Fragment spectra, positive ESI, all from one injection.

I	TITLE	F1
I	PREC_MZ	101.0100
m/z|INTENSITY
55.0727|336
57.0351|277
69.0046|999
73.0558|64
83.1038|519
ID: Likely inorganic or metal-containing ion. A better scan would help confirm this. tR 86 s.

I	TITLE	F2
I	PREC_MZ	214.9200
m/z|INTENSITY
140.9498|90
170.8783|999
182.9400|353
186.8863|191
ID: Likely inorganic or metal-containing ion. tR 93 s.

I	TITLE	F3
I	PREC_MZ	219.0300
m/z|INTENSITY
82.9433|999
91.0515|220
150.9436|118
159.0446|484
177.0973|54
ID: Likely inorganic or metal-containing ion. A better scan would help confirm this. tR 105 s.

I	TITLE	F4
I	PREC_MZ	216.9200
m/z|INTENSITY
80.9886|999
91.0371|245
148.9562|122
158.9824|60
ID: Likely inorganic or metal-containing ion. tR 109 s.

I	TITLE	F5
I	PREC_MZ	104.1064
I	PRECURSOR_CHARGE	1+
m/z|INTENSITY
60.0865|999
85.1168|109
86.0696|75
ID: Ion formula probably C5H14NO+. A better scan would help confirm this. Some main peaks are unassigned, so the spectrum may be mixed. tR 111 s.

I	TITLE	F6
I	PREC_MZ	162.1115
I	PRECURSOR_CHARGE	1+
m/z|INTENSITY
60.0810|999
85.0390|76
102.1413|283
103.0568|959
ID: Ion formula probably C7H16NO3+. A better scan would help confirm this. Some main peaks are unassigned, so the spectrum may be mixed. tR 111 s.

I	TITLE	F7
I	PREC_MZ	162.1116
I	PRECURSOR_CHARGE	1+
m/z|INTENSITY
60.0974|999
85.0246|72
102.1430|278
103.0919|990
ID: Ion formula probably C7H16NO3+. A better scan would help confirm this. Some main peaks are unassigned, so the spectrum may be mixed. tR 112 s.

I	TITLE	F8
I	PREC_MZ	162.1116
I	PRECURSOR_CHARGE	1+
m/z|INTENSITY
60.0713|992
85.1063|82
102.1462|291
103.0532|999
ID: Ion formula probably C7H16NO3+. A better scan would help confirm this. Some main peaks are unassigned, so the spectrum may be mixed. tR 113 s.

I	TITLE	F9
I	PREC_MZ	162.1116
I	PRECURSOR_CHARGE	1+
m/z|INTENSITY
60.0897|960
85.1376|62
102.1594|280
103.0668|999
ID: Ion formula probably C7H16NO3+. A better scan would help confirm this. Some main peaks are unassigned, so the spectrum may be mixed. tR 113 s.

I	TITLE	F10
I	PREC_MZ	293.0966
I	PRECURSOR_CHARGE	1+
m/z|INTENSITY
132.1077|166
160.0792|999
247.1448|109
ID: Composition C10H17N2O8+; not identified further. A better scan would help confirm this. Some main peaks are unassigned, so the spectrum may be mixed. tR 119 s.

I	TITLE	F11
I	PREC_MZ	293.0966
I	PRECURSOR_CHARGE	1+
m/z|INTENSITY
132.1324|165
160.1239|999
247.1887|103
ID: Composition C10H17N2O8+; not identified further. A better scan would help confirm this. Some main peaks are unassigned, so the spectrum may be mixed. tR 120 s.

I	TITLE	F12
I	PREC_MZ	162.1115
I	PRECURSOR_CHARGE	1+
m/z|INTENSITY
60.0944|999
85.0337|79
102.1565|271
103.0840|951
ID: Ion formula probably C7H16NO3+. A better scan would help confirm this. Some main peaks are unassigned, so the spectrum may be mixed. tR 122 s.

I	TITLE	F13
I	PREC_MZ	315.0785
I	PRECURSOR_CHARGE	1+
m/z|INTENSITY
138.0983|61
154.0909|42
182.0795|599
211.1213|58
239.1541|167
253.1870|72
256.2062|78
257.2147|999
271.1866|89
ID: Ion formula probably C10H16N2NaO8+. A better scan would help confirm this. Some main peaks are unassigned, so the spectrum may be mixed. tR 123 s.

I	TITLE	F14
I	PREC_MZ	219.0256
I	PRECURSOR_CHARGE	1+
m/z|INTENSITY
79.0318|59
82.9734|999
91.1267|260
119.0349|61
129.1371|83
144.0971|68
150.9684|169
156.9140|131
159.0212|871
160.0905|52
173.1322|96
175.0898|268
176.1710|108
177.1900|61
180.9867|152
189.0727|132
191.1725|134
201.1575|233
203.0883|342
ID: Likely inorganic or metal-containing ion. A better scan would help confirm this. tR 124 s.

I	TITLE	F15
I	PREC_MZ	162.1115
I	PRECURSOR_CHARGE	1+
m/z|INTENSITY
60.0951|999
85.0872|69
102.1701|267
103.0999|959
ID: Ion formula probably C7H16NO3+. A better scan would help confirm this. Some main peaks are unassigned, so the spectrum may be mixed. tR 124 s.

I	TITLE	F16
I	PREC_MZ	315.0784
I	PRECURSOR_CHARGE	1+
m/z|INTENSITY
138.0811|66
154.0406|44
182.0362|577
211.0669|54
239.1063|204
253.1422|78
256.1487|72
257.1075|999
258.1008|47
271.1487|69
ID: Ion formula probably C10H16N2NaO8+. A better scan would help confirm this. Some main peaks are unassigned, so the spectrum may be mixed. tR 151 s.

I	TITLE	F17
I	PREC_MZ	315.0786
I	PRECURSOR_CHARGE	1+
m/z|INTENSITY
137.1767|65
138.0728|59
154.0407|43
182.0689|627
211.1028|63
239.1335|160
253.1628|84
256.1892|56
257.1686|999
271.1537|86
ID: Ion formula probably C10H16N2NaO8+. A better scan would help confirm this. Some main peaks are unassigned, so the spectrum may be mixed. tR 202 s.

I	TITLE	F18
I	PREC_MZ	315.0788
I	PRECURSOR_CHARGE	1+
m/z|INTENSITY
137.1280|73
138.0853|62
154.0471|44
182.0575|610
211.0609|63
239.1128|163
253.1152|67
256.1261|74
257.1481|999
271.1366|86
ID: Composition C10H16N2NaO8+; not identified further. A better scan would help confirm this. Some main peaks are unassigned, so the spectrum may be mixed. tR 235 s.

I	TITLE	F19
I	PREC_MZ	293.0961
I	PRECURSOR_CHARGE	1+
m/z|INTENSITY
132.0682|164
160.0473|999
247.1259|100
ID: [M+H]+ of C10H16N2O8, probably EDTA, O=C(O)CN(CCN(CC(=O)O)CC(=O)O)CC(=O)O. Another ion of the same compound would help confirm this. tR 263 s.

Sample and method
Sample origin: Homo sapiens
Mass spectrometer: LTQ Orbitrap Velos (Thermo Scientific)
This injection: material: maternal plasma
Project: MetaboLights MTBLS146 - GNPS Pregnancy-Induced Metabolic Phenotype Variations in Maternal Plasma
Tags: Homo sapiens
